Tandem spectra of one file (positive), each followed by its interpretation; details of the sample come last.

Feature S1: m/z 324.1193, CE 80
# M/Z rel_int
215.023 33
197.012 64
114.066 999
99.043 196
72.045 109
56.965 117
Best ion formula, uncertain: C14H18N3O6+. A better scan would help confirm this.
Peak assignments: 114.066 = C4H8N3O+ | 72.045 = C3H6NO+

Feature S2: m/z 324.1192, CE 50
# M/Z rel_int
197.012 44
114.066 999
Best ion formula, uncertain: C14H18N3O6+. A better scan would help confirm this.
Peak assignments: 114.066 = C4H8N3O+

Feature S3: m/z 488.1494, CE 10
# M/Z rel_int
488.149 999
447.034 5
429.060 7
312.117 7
Ion formula C23H26N3O7S+; adduct and structure open. A better scan would help confirm this.

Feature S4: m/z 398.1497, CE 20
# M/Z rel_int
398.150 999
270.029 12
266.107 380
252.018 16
Tentatively 2-Methylthioribosyl-trans-zeatin, CSc1nc(NCC=C(C)CO)c2ncn(C3OC(CO)C(O)C3O)c2n1 or a related isomer (C16H23N5O5S, [M+H]+).
Peak assignments: 398.150 = C16H24N5O5S+ (precursor) | 266.107 = C11H16N5OS+ | 252.018 = C8H6N5O3S+
Chance of each structure for C16H23N5O5S [M+H]+: 2-Methylthioribosyl-trans-zeatin, CSc1nc(NCC=C(C)CO)c2ncn(C3OC(CO)C(O)C3O)c2n1: 39% | something else: 61%

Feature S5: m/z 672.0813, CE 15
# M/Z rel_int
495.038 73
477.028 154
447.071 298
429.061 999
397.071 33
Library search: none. Formula candidates: C27H23NNaO18+ (score 0.48, explains 100%).

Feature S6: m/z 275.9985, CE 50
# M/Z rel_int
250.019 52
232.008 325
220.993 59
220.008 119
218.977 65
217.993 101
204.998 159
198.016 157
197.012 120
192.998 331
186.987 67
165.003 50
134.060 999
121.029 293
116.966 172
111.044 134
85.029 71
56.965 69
Best ion formula, uncertain: C8H11BrN3O3+.
Peak assignments: 232.008 = C7H11BrN3O+ loss of CO2 | 220.993 = C6H10BrN2O2+ loss of C2HNO | 220.008 = C6H11BrN3O+ loss of C2O2 | 218.977 = C6H8BrN2O2+ loss of C2H3NO | 217.993 = C6H9BrN3O+ loss of C2H2O2 | 204.998 = C6H10BrN2O+ loss of C2HNO2 | 192.998 = C5H10BrN2O+ loss of C3HNO2 | 186.987 = C6H8BrN2+ loss of C2H3NO3 | 134.060 = C8H8NO+ | 121.029 = C7H5O2+ | 111.044 = C6H7O2+ | 85.029 = C4H5O2+

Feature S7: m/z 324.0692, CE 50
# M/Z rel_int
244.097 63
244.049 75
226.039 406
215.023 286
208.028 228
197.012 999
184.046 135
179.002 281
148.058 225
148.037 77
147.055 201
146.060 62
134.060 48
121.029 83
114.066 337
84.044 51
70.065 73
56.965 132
Likely calcium adduct ion: CaC12H18N3O3S+.

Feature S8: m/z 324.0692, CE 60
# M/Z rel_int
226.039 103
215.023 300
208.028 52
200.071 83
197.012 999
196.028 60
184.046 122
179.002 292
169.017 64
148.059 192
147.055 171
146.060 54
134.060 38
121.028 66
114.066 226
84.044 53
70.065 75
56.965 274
Likely calcium adduct ion: CaC12H18N3O3S+.

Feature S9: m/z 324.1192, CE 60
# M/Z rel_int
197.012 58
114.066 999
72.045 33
Best ion formula, uncertain: C14H18N3O6+. A better scan would help confirm this.
Peak assignments: 114.066 = C4H8N3O+

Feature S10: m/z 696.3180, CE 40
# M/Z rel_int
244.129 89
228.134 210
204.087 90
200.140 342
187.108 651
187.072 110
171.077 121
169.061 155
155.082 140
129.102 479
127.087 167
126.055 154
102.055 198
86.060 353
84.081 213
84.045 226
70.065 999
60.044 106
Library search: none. No confident formula. Low-mass fragments fit 171.077 C7H11N2O3+, 169.061 C7H9N2O3+, 155.082 C7H11N2O2+, 129.102 C6H13N2O+, 127.087 C6H11N2O+, 126.055 C6H8NO2+, 102.055 C4H8NO2+, 86.060 C4H8NO+, 84.081 C5H10N+, 84.045 C4H6NO+, 70.065 C4H8N+, 60.044 C2H6NO+. Commonly read as 84.081 (lysine or pipecolate immonium), 84.045 (glutamate or glutamine fragment), 70.065 (proline immonium), though other structures fit.

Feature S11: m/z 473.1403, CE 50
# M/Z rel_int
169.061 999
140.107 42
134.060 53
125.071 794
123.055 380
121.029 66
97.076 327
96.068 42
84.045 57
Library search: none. Formula candidates: C19H25N2O12+ (score 0.81, explains 98%). The first would be C19H24N2O12 as [M+H]+. Under C19H25N2O12+: assigned ions: 169.061 C7H9N2O3+, 140.107 C8H14NO+, 134.060 C8H8NO+, 125.071 C6H9N2O+, 123.055 C6H7N2O+, 121.029 C7H5O2+, 97.076 C5H9N2+, 84.045 C4H6NO+.

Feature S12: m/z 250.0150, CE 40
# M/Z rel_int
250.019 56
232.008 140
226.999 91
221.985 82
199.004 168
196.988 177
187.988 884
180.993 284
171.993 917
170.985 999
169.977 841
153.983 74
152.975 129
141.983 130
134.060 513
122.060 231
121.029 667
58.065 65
Reads as metal adduct ion.

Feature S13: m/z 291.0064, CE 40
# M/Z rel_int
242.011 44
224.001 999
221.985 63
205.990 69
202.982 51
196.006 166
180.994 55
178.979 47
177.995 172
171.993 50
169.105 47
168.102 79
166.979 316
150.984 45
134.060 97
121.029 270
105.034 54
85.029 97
Likely calcium adduct ion: CaC8H12N2O5Cl+.

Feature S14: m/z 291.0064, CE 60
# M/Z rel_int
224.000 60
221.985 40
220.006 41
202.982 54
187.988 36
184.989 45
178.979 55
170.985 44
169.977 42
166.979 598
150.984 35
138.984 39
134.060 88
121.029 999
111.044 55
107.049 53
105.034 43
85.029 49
Likely calcium adduct ion: CaC8H12N2O5Cl+.

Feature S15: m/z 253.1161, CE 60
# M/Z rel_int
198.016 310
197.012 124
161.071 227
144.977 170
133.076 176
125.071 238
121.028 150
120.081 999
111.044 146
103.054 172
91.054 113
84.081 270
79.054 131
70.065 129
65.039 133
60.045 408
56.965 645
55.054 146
Likely valerylglutamine, CCCCC(=O)NC(CCC(N)=O)C(=O)O or a close isomer (C10H18N2O4, [M+Na]+). Likely class: Carboxylic acids and derivatives. A better scan would help confirm this.
Peak assignments: 161.071 = C9H9N2O+ loss of CH9NaO3 | 133.076 = C8H9N2+ | 125.071 = C6H9N2O+ | 121.028 = C7H5O2+ | 120.081 = C8H10N+ | 111.044 = C6H7O2+ | 103.054 = C8H7+ | 91.054 = C7H7+ | 84.081 = C5H10N+ | 79.054 = C6H7+ | 70.065 = C4H8N+ | 65.039 = C5H5+ | 60.045 = C2H6NO+ | 55.054 = C4H7+
Chance of each structure for C10H18N2O4 [M+Na]+: valerylglutamine, CCCCC(=O)NC(CCC(N)=O)C(=O)O: 15% | isovalerylglutamine, CC(C)CC(=O)NC(CCC(N)=O)C(=O)O: 4% | something else: 81%

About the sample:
Source given for the study: Homo sapiens
Data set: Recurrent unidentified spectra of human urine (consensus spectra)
